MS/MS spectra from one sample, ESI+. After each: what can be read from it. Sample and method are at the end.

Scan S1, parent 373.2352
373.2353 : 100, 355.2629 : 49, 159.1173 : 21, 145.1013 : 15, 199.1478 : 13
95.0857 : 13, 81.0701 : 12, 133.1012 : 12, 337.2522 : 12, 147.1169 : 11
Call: Best ion formula, uncertain: C21H34NaO4+. This ion alone may not settle the call. Estimated probability 0.60. Observed at 5.4 min.
Peak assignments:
  81.0701: C6H9+
  95.0857: C7H11+
  133.1012: C10H13+
  145.1013: C11H13+
  147.1169: C11H15+
  159.1173: C12H15+
  199.1478: C15H19+ (loss of C6H15NaO4)
  373.2353: precursor

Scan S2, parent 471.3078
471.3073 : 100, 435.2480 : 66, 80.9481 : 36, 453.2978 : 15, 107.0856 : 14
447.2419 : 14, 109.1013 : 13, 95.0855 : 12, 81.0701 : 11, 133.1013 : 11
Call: Composition C27H44NaO5+; not identified further. A better scan would help confirm this. Observed at 5.4 min.

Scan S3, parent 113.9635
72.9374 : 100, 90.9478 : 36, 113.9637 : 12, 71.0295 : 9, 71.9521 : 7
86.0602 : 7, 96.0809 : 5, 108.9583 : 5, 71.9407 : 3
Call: Reads as iron adduct ion (FeC2H4NO+). Estimated probability 0.97. Observed at 5.4 min.

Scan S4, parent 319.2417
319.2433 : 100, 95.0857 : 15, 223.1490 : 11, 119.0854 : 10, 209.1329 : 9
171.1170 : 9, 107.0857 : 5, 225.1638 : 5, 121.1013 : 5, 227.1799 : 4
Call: Composition C24H31+; not identified further. A better scan would help confirm this. Estimated probability 0.90. Observed at 5.4 min.
Peak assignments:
  95.0857: C7H11+
  107.0857: C8H11+
  119.0854: C9H11+
  121.1013: C9H13+ (loss of C15H18)
  171.1170: C13H15+ (loss of C11H16)
  209.1329: C16H17+ (loss of C8H14)
  223.1490: C17H19+ (loss of C7H12)
  225.1638: C17H21+ (loss of C7H10)
  227.1799: C17H23+ (loss of C7H8)
  319.2433: precursor

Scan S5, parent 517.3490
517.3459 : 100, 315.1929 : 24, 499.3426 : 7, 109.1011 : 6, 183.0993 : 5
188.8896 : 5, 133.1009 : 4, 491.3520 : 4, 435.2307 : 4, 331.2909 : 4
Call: Small ions: 133.1009 C10H13+, 109.1011 C8H13+. Observed at 5.4 min.

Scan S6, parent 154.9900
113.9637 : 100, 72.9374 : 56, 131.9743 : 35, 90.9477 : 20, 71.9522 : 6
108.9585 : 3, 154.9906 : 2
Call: Likely inorganic or metal-containing ion. Estimated probability 0.80. Observed at 5.5 min.

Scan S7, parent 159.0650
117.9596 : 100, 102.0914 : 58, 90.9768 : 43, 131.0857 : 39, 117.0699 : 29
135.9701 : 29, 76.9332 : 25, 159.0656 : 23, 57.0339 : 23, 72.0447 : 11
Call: Likely inorganic or metal-containing ion. A better scan would help confirm this. Estimated probability 0.78. Observed at 5.5 min.

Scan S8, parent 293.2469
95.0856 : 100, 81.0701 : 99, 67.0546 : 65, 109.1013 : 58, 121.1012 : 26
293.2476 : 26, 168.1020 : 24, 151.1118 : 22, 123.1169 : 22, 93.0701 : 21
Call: A weak lead: FA 18:3 methyl ester, C19H32O2, [M+H]+. Estimated probability 0.58. Observed at 5.5 min.
Peak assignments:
  67.0546: C5H7+
  81.0701: C6H9+
  93.0701: C7H9+
  95.0856: C7H11+ (loss of C12H22O2)
  109.1013: C8H13+ (loss of C11H20O2)
  121.1012: C9H13+ (loss of C10H20O2)
  123.1169: C9H15+ (loss of C10H18O2)
  151.1118: C10H15O+ (loss of C9H18O)
  293.2476: precursor

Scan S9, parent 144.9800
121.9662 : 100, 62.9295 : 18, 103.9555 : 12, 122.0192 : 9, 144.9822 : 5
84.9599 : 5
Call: Likely inorganic or metal-containing ion. Estimated probability 0.80. Observed at 5.5 min.

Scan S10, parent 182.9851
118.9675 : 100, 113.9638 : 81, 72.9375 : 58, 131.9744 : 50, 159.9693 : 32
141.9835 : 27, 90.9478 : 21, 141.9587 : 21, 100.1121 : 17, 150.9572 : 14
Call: Likely inorganic or metal-containing ion. Estimated probability 0.80. Observed at 5.5 min.

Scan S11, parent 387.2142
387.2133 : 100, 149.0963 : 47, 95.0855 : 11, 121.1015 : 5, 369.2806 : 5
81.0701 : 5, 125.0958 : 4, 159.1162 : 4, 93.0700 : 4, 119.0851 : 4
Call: Best ion formula, uncertain: C21H32NaO5+. This ion alone may not settle the call. Estimated probability 0.62. Observed at 5.5 min.
Peak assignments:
  81.0701: C6H9+
  93.0700: C7H9+
  95.0855: C7H11+
  119.0851: C9H11+
  121.1015: C9H13+
  125.0958: C8H13O+
  149.0963: C10H13O+
  159.1162: C12H15+
  387.2133: precursor

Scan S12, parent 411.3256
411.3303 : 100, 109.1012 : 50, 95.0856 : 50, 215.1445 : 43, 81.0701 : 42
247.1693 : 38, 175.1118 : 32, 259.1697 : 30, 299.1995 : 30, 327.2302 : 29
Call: Small ions: 109.1012 C8H13+, 95.0856 C7H11+, 81.0701 C6H9+. Observed at 5.5 min.

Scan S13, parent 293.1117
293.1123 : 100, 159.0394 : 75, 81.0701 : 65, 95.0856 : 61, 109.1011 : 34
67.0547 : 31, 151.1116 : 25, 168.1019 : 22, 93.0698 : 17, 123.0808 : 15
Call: Small ions: 151.1116 C10H15O+, 123.0808 C8H11O+, 109.1011 C8H13+, 95.0856 C7H11+, 93.0698 C7H9+, 81.0701 C6H9+, 67.0547 C5H7+. Observed at 5.6 min.

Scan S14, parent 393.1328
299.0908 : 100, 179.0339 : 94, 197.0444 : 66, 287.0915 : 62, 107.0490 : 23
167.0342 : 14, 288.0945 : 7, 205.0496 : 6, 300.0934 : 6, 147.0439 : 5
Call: [M+H]+ of C23H20O6; a weak lead is methylphelligrin A, COc1cc2c(c(O)c1Cc1ccccc1O)C(=O)CC(c1ccc(O)cc1)O2 or something close to it. Class: Diarylheptanoids. Estimated probability 0.52. Observed at 5.6 min.
Peak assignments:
  107.0490: C7H7O+
  147.0439: C9H7O2+
  167.0342: C8H7O4+
  179.0339: C9H7O4+
  197.0444: C9H9O5+ (loss of C14H12O)
  205.0496: C11H9O4+ (loss of C12H12O2)
  287.0915: C16H15O5+ (loss of C7H6O)
  299.0908: C17H15O5+ (loss of C6H6O)
Structure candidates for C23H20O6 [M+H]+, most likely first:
  17% COc1cc(O)c(Cc2ccccc2O)c(O)c1C(=O)C=Cc1ccc(O)cc1
  14% methylphelligrin A, COc1cc2c(c(O)c1Cc1ccccc1O)C(=O)CC(c1ccc(O)cc1)O2
  11% Methylphelligrin B, COc1cc(O)c2c(c1Cc1ccccc1O)OC(c1ccc(O)cc1)CC2=O
  10% COc1cc(O)c(Cc2ccccc2O)c2c1C(=O)CC(c1ccc(O)cc1)O2 (in silico)
  48% other

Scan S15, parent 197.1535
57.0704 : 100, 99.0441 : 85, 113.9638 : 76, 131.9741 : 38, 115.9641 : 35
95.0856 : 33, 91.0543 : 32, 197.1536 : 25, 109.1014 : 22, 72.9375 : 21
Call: C12H21O2+; most likely C12H20O2 as [M+H]+. No structure assigned. Estimated probability 0.80. Observed at 5.6 min.
Peak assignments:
  57.0704: C4H9+ (loss of C8H12O2)
  91.0543: C7H7+ (loss of C5H14O2)
  95.0856: C7H11+ (loss of C5H10O2)
  99.0441: C5H7O2+ (loss of C7H14)
  109.1014: C8H13+ (loss of C4H8O2)
  197.1536: precursor

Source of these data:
Sample origin: Rattus norvegicus
Acquired on: Q Exactive
Preparation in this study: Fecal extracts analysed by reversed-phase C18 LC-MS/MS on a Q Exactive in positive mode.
Run details: treatment: control diet; material: feces; setting: chronic disruption of rhythms
Data set: ONR Primary - Rat - fecal
